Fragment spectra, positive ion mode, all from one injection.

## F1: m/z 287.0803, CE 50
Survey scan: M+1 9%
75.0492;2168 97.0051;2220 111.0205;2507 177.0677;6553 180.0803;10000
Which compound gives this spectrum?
Ion formula probably C9H21O6P2+. This scan alone may not settle the call. Some main peaks are unassigned, so the spectrum may be mixed. Observed at 4.4 min.

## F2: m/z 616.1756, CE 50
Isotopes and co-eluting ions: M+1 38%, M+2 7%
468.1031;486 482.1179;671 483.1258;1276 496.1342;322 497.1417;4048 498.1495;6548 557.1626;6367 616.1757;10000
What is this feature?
Ranked ion formulas (unconfirmed): C28H30N3O13+ 0.09. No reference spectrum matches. Observed at 4.5 min.

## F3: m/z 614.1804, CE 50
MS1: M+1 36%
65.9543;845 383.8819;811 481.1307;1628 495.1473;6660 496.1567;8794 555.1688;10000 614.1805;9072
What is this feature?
No confident formula. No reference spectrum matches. Observed at 4.5 min.

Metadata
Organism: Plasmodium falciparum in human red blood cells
Mass spectrometer: Thermo Orbitrap Exploris 240
Sample: dose: 41 µM; strain: PfD7-GFP; time: 8 h; health: infected; material: red blood cells; chromatography: HILIC; Atlantis Premier BEH Z-HILIC (100 x 2.1mm, 1.7um)
Project: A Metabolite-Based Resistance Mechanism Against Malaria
